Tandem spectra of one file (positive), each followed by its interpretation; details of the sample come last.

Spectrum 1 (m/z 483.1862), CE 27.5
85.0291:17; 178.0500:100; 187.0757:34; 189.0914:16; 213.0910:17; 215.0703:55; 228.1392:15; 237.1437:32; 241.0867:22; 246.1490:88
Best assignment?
Small ions: 85.0291 C4H5O2+.

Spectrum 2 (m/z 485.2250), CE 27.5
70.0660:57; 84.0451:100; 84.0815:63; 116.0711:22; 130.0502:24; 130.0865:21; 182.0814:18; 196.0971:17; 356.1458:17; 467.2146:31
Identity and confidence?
Mass differences fit H2O to 467.2146. Small ions: 130.0865 C6H12NO2+, 130.0502 C5H8NO3+, 116.0711 C5H10NO2+.

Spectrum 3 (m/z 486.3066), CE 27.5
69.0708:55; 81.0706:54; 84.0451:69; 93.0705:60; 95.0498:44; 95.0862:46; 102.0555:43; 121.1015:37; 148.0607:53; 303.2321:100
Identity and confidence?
Likely formula C25H43NO8 ([M+H]+, ion C25H44NO8+). (p = 0.82).
Fragment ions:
m/z 303.2321 C20H31O2+
m/z 148.0607 C5H10NO4+
m/z 121.1015 C9H13+
m/z 102.0555 C4H8NO2+
m/z 95.0862 C7H11+
m/z 95.0498 C6H7O+
m/z 93.0705 C7H9+
m/z 84.0451 C4H6NO+
m/z 81.0706 C6H9+
m/z 69.0708 C5H9+

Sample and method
Organism listed for the study: Juncus setchuensis
Instrument: Q Exactive
Data set: Reference metabolome of Juncus setchuensis, several tissues, redundant spectra removed
